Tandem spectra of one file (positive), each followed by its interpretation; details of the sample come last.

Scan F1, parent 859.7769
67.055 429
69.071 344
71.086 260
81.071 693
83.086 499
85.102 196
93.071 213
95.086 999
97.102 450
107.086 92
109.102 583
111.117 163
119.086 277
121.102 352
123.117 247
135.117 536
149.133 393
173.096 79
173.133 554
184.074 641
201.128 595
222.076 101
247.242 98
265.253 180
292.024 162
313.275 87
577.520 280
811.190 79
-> Small ions: 109.102 C8H13+, 95.086 C7H11+, 81.071 C6H9+. Retention 2549 s.

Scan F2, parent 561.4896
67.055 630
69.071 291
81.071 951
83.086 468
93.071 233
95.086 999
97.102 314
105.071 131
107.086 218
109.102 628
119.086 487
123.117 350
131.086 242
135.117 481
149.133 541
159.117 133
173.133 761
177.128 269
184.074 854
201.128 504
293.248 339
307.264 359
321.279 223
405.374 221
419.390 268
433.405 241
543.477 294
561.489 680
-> Small ions: 95.086 C7H11+, 81.071 C6H9+, 67.055 C5H7+. Retention 2579 s.

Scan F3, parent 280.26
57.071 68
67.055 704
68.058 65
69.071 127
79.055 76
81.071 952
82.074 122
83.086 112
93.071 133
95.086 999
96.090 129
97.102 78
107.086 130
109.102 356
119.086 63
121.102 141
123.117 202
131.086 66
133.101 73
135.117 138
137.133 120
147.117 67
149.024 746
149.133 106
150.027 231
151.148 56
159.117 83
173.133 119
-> Small ions: 79.055 C6H7+, 69.071 C5H9+, 67.055 C5H7+. Retention 2544 s.

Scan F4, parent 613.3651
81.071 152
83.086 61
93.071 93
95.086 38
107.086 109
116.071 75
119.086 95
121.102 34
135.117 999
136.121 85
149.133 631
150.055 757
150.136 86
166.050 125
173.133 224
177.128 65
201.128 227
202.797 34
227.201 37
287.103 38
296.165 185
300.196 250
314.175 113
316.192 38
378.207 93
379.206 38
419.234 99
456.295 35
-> Small ions: 149.133 C11H17+, 107.086 C8H11+, 81.071 C6H9+. Retention 2587 s.

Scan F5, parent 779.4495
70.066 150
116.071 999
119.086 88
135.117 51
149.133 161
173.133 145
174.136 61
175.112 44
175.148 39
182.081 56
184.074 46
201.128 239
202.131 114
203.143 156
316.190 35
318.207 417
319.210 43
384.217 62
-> Small ions: 149.133 C11H17+, 116.071 C5H10NO2+, 70.066 C4H8N+. Retention 2575 s.

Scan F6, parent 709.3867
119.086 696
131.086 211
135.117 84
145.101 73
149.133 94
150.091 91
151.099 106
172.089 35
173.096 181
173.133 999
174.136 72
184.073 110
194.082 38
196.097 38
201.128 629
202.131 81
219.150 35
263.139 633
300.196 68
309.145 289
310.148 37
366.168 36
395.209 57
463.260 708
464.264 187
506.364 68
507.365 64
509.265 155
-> Small ions: 149.133 C11H17+, 131.086 C10H11+, 119.086 C9H11+. Retention 2565 s.

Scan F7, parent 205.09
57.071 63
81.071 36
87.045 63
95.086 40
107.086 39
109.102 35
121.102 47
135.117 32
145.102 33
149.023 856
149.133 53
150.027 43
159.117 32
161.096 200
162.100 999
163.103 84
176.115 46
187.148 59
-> Small ions: 87.045 C4H7O2+, 57.071 C4H9+. Retention 2563 s.

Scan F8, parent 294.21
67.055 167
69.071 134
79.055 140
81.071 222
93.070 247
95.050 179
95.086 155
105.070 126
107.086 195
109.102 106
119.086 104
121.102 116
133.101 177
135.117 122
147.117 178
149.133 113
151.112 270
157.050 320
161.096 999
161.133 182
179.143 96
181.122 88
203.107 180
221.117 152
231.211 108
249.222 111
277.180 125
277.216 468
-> Small ions: 93.070 C7H9+, 81.071 C6H9+, 67.055 C5H7+. Retention 2568 s.

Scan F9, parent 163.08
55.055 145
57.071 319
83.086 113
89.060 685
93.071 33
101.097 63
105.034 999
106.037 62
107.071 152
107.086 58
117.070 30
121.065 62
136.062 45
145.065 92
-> Small ions: 89.060 C4H9O2+, 57.071 C4H9+, 55.055 C4H7+. Often a marker: 89.060 (polyethylene glycol unit); isomers are possible. Retention 2574 s.

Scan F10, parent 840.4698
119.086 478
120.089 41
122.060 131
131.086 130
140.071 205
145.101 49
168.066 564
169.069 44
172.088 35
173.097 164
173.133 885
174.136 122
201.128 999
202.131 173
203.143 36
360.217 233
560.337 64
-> Small ions: 131.086 C10H11+, 122.060 C7H8NO+, 119.086 C9H11+. Retention 2580 s.

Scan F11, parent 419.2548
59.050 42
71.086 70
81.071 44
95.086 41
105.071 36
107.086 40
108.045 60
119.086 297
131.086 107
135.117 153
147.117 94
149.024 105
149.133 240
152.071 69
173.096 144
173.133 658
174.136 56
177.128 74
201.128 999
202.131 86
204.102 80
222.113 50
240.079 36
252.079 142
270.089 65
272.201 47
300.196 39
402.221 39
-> Small ions: 149.133 C11H17+, 131.086 C10H11+, 119.086 C9H11+. Retention 2569 s.

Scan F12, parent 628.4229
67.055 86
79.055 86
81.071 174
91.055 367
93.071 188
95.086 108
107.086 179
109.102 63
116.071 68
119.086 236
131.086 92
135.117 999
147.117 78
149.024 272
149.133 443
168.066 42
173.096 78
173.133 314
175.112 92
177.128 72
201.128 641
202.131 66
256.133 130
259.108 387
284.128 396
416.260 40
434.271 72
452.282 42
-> Small ions: 149.133 C11H17+, 119.086 C9H11+, 91.055 C7H7+. Often a marker: 91.055 (benzyl or tropylium); isomers are possible. Retention 2590 s.

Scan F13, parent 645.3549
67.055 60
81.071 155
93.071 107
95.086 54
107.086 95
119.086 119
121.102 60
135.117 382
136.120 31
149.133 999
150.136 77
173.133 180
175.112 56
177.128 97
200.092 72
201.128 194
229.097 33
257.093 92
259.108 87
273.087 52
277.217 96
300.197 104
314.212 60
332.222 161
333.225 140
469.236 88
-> Small ions: 149.133 C11H17+, 119.086 C9H11+, 81.071 C6H9+. Retention 2548 s.

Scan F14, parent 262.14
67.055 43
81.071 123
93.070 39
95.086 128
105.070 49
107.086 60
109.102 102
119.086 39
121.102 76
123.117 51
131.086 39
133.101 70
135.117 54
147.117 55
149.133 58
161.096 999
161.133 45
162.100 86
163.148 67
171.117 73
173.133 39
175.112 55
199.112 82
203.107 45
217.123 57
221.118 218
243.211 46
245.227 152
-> Small ions: 121.102 C9H13+, 109.102 C8H13+, 95.086 C7H11+. Retention 2566 s.

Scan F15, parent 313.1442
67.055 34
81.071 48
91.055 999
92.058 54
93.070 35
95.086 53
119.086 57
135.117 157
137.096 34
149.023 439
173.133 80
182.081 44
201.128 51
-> Small ions: 119.086 C9H11+, 95.086 C7H11+, 91.055 C7H7+. Often a marker: 91.055 (benzyl or tropylium); isomers are possible. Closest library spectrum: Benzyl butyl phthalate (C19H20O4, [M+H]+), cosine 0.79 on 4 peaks; too weak to name it. Retention 2543 s.

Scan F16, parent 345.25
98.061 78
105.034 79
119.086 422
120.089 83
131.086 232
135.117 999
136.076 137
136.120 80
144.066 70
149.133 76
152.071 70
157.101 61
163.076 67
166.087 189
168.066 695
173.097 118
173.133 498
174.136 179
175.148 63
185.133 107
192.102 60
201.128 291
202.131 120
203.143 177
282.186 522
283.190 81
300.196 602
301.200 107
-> Small ions: 131.086 C10H11+, 119.086 C9H11+, 98.061 C5H8NO+. Retention 2569 s.

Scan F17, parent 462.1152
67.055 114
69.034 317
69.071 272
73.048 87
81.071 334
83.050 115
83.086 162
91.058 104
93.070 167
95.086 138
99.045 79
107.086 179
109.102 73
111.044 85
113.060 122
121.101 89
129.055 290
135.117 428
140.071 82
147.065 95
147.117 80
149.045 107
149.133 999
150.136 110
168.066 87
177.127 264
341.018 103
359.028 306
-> Small ions: 149.133 C11H17+, 81.071 C6H9+, 69.034 C4H5O+. Retention 2560 s.

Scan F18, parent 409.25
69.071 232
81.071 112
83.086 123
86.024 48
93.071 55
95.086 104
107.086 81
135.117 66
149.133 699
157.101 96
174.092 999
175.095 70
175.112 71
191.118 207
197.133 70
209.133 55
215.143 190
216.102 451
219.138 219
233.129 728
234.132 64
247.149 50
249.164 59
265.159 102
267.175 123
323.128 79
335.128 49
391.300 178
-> Small ions: 149.133 C11H17+, 83.086 C6H11+, 69.071 C5H9+. Retention 2602 s.

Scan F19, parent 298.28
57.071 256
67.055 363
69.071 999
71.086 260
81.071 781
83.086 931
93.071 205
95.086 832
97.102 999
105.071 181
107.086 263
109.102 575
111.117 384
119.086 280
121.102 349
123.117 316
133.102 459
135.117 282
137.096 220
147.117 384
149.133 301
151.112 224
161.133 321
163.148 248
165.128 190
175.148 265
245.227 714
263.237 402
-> Small ions: 97.102 C7H13+, 83.086 C6H11+, 69.071 C5H9+. Retention 2584 s.

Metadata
Organism or sample type: Aspergillus aculeatus
Acquired on: Q Exactive
Title: FAC-MS A terreus
